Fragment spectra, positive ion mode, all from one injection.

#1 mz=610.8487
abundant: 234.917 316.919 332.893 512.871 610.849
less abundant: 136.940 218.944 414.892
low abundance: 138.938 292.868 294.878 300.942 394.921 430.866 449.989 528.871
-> Reads as inorganic or metal-containing ion. (p = 0.80). RT 0.4 min.

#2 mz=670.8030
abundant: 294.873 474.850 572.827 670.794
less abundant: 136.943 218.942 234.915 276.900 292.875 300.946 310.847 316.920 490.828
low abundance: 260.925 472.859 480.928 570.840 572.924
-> Reads as inorganic or metal-containing ion. A better scan would help confirm this. (p = 0.73). RT 0.4 min.

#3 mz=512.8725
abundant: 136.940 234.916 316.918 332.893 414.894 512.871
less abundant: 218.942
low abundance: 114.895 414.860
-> Reads as inorganic or metal-containing ion. (p = 0.80). RT 0.4 min.

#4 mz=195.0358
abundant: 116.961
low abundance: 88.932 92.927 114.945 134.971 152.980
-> Reads as inorganic or metal-containing ion. (p = 0.80). RT 0.2 min.

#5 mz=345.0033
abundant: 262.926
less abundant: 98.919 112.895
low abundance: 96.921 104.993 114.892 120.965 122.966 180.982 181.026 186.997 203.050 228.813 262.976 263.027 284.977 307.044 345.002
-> Reads as inorganic or metal-containing ion. (p = 0.80). RT 0.4 min.

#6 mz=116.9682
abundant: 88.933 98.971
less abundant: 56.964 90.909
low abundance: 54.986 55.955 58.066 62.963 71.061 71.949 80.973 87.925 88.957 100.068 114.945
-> Reads as inorganic or metal-containing ion. (p = 0.80). RT 0.2 min.

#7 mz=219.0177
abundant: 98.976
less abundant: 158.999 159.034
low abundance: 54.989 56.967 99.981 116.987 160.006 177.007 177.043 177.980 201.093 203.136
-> Reads as metal adduct ion. (p = 0.66). RT 0.2 min.

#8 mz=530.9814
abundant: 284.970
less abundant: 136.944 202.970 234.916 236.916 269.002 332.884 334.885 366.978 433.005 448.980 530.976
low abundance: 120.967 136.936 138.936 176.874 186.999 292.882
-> Reads as inorganic or metal-containing ion. (p = 0.80). RT 0.5 min.

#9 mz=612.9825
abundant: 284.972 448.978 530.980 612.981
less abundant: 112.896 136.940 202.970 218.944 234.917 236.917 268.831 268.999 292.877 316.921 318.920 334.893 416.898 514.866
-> Reads as inorganic or metal-containing ion. (p = 0.80). RT 0.4 min.

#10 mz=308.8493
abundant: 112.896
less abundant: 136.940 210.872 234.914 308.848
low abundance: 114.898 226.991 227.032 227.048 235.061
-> Reads as inorganic or metal-containing ion. (p = 0.80). RT 0.4 min.

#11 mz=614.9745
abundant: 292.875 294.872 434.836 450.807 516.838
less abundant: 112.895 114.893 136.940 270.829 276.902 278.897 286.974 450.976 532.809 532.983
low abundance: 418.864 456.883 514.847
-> Reads as inorganic or metal-containing ion. (p = 0.80). RT 0.4 min.

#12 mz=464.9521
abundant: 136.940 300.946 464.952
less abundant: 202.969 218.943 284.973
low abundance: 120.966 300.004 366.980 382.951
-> Reads as inorganic or metal-containing ion. (p = 0.80). RT 0.5 min.

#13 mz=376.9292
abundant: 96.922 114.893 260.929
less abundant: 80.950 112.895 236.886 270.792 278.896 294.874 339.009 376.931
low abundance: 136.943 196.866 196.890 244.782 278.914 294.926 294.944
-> Reads as inorganic or metal-containing ion. (p = 0.80). RT 0.4 min.

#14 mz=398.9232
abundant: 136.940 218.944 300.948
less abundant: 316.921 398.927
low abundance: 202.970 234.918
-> Reads as inorganic or metal-containing ion. (p = 0.80). RT 0.5 min.

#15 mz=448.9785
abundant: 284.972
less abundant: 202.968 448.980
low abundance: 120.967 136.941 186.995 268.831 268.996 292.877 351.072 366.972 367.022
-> Reads as inorganic or metal-containing ion. (p = 0.80). RT 0.5 min.

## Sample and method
Organism or sample type: Homo sapiens
Treatment: aromatase inhibitor therapy
Method: positive mode
Clinical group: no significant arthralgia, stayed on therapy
Material: serum
Time: 3 months
Study: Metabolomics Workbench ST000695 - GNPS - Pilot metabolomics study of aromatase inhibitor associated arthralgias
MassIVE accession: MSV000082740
